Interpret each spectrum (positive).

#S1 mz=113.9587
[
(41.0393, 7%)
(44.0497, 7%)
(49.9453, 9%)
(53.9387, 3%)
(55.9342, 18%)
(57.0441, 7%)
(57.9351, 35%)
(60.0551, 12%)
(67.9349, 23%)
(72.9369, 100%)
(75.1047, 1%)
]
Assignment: Likely inorganic or metal-containing ion.

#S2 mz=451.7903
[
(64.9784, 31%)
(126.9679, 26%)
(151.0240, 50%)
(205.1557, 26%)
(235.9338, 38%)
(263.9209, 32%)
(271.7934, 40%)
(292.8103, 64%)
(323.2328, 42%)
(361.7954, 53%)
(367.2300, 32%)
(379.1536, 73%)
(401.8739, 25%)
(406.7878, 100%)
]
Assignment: Likely inorganic or metal-containing ion.

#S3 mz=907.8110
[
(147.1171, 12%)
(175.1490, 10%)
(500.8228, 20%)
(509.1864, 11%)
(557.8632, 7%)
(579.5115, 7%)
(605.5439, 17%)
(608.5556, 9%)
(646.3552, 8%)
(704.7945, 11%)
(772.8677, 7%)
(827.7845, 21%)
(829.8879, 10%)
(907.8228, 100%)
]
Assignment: Best ion formula, uncertain: C60H107O5+.

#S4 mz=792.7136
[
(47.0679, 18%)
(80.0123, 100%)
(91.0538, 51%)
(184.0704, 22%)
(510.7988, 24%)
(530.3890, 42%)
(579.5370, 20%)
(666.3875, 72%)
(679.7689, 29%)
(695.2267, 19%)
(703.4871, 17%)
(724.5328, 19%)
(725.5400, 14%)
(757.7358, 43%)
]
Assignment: By mass alone: 91.0538 C7H7+, 80.0123 C4H2NO+. Commonly read as 91.0538 (benzyl or tropylium), though other structures fit. No confident formula. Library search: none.

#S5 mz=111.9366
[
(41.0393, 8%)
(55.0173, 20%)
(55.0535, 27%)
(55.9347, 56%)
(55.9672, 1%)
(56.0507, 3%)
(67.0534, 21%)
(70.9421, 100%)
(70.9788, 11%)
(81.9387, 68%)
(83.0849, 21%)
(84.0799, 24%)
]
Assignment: No confident formula. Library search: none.

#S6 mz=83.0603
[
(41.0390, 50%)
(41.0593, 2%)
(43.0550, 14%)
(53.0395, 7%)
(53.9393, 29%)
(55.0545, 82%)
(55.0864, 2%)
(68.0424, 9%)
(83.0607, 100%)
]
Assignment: C4H7N2+; most likely C4H6N2 as [M+H]+. No structure assigned.

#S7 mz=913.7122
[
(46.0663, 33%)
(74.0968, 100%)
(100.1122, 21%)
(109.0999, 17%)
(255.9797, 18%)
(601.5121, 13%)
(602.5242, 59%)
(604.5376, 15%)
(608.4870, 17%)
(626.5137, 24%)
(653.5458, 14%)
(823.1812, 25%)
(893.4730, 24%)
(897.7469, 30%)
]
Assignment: By mass alone: 100.1122 C6H14N+, 74.0968 C4H12N+. No confident formula. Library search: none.

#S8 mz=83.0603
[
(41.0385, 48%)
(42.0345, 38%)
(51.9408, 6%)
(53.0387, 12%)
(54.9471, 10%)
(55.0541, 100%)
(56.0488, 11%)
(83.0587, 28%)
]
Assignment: Composition C4H7N2+; not identified further.

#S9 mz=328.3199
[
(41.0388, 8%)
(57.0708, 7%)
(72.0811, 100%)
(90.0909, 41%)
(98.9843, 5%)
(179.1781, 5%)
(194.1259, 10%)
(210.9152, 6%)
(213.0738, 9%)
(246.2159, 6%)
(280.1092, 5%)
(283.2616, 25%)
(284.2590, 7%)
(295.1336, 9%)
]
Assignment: Best ion formula, uncertain: C20H42NO2+. The call may need more than this one scan.
Annotated peaks: 284.2590 C17H34NO2+ loss of C3H8 | 283.2616 C18H35O2+ loss of C2H7N | 90.0909 C4H12NO+ | 72.0811 C4H10N+ | 57.0708 C4H9+ | 41.0388 C3H5+
Candidates for C20H41NO2 [M+H]+, with the chance of each: 1-(dimethylamino)ethyl hexadecanoate, CCCCCCCCCCCCCCCC(=O)OC(C)N(C)C, p=12% | 2-(dimethylamino)ethyl hexadecanoate, CCCCCCCCCCCCCCCC(=O)OCCN(C)C, p=9% | something else, p=79%

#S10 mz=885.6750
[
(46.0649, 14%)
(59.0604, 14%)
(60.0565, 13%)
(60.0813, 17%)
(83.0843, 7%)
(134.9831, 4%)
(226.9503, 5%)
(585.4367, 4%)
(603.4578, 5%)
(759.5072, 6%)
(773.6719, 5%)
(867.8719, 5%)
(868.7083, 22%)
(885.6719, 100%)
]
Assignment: By mass alone: 60.0813 C3H10N+, 59.0604 C2H7N2+, 46.0649 C2H8N+. No confident formula. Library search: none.

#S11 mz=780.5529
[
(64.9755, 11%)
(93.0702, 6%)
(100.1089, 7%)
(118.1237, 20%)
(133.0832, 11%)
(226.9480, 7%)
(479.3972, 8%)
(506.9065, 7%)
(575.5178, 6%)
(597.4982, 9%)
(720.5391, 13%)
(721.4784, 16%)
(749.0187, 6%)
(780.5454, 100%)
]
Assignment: Losses from the precursor: C3H9N to 721.4784. By mass alone: 93.0702 C7H9+. No confident formula. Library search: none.

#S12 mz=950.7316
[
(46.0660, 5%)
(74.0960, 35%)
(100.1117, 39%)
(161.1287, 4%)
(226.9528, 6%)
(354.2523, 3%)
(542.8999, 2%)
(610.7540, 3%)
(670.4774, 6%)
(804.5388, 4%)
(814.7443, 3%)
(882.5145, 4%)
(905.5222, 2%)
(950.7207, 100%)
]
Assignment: By mass alone: 100.1117 C6H14N+, 74.0960 C4H12N+. No confident formula. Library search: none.

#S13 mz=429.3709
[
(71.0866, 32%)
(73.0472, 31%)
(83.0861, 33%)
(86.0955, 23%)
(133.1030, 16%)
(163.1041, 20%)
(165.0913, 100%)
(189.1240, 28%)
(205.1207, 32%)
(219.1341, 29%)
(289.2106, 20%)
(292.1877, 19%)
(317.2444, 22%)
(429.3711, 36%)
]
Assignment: By mass alone: 165.0913 C10H13O2+, 86.0955 C5H12N+, 83.0861 C6H11+. Commonly read as 86.0955 (leucine or isoleucine immonium), though other structures fit. No confident formula. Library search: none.

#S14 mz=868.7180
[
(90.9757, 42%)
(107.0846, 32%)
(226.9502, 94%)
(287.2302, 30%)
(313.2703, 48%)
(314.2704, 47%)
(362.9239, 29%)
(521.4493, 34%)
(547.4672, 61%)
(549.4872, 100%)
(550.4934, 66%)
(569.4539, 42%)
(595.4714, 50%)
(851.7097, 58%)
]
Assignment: By mass alone: 107.0846 C8H11+. No confident formula. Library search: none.

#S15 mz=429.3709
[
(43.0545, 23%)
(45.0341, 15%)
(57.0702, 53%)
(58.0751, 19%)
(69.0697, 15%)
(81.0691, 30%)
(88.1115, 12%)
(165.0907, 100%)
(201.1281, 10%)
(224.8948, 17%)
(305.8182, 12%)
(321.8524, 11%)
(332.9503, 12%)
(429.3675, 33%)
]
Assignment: Best ion formula, uncertain: C29H49O2+.
Annotated peaks: 429.3675 precursor | 201.1281 C14H17O+ | 165.0907 C10H13O2+ | 81.0691 C6H9+ | 69.0697 C5H9+ | 57.0702 C4H9+ | 45.0341 C2H5O+ | 43.0545 C3H7+

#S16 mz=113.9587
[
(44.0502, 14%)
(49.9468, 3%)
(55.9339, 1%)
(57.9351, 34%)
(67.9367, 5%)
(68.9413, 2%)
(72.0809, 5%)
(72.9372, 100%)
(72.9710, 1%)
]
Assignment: Likely inorganic or metal-containing ion.

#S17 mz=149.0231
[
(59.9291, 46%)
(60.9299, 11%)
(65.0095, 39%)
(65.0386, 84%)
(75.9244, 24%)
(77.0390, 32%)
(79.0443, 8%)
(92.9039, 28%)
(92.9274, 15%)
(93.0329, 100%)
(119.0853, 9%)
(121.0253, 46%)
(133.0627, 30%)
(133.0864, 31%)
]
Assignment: Composition C8H5O3+; not identified further.

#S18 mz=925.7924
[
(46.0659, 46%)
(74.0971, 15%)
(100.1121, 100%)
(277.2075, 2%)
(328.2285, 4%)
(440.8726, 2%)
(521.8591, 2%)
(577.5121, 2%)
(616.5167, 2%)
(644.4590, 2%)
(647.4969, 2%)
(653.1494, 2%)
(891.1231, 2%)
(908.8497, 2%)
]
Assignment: By mass alone: 100.1121 C6H14N+, 74.0971 C4H12N+. No confident formula. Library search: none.

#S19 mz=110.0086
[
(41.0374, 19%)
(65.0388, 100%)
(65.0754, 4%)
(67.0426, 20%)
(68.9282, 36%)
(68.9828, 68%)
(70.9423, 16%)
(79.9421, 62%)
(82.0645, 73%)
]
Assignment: No confident formula. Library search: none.

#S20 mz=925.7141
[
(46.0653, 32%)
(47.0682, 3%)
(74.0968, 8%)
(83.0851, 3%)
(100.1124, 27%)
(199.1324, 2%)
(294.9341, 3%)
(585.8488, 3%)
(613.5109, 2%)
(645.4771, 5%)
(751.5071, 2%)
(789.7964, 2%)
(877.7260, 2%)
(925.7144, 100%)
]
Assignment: By mass alone: 100.1124 C6H14N+, 83.0851 C6H11+, 74.0968 C4H12N+, 46.0653 C2H8N+. No confident formula. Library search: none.

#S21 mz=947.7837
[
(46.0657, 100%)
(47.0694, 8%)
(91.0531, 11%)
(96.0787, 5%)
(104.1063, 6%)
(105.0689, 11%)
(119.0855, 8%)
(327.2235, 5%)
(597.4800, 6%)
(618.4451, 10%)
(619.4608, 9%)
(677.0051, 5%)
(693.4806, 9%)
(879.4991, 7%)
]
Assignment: By mass alone: 119.0855 C9H11+, 105.0689 C8H9+, 104.1063 C5H14NO+, 46.0657 C2H8N+. No confident formula. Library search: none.

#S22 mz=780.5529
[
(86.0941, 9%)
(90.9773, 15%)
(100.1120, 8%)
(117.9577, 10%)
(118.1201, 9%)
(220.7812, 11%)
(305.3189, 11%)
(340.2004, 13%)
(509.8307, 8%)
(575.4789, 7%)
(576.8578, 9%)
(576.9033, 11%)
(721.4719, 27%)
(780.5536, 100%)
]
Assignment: Best ion formula, uncertain: C44H79NO8P+.

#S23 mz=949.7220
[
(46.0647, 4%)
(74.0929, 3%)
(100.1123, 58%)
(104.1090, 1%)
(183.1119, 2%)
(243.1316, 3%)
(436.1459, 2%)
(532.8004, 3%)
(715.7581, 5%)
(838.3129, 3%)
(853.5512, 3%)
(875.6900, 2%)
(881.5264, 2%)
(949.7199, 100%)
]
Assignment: By mass alone: 100.1123 C6H14N+, 46.0647 C2H8N+. No confident formula. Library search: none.

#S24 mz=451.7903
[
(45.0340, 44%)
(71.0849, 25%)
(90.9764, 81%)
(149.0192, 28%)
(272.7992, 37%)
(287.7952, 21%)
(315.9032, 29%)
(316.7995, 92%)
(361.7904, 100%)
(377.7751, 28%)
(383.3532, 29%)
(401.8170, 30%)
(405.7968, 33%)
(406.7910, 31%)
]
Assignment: Likely inorganic or metal-containing ion.

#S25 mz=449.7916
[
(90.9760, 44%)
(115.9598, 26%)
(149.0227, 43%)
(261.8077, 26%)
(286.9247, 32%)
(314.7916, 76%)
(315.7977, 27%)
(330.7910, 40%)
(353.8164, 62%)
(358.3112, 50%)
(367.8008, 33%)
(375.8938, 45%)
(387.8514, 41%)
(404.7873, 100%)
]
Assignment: Likely inorganic or metal-containing ion.

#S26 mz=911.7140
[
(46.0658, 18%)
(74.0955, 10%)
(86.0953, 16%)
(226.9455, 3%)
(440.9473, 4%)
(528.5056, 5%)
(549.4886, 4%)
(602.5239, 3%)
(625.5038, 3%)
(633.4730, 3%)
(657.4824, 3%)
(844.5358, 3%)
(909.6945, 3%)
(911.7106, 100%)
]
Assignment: By mass alone: 74.0955 C4H12N+, 46.0658 C2H8N+. No confident formula. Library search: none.

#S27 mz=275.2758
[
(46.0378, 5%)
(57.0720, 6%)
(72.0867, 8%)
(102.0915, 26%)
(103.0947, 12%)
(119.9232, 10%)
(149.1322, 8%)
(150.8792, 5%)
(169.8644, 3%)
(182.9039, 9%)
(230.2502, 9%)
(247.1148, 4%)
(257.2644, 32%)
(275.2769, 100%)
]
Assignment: No confident formula. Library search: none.

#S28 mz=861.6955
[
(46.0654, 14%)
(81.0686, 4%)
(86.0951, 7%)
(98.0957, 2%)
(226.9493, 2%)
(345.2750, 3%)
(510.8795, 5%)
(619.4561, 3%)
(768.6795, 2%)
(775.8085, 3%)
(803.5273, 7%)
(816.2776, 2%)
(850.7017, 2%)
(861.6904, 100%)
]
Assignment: By mass alone: 98.0957 C6H12N+, 46.0654 C2H8N+. No confident formula. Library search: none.

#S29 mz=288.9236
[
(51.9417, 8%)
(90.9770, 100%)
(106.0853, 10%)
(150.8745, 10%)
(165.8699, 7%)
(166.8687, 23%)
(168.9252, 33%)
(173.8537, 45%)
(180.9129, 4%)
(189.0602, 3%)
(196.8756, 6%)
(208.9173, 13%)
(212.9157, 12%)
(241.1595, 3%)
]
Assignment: Likely inorganic or metal-containing ion.

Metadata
Organism: Homo sapiens
Instrument: 6545 Q-TOF LC/MS
Dataset: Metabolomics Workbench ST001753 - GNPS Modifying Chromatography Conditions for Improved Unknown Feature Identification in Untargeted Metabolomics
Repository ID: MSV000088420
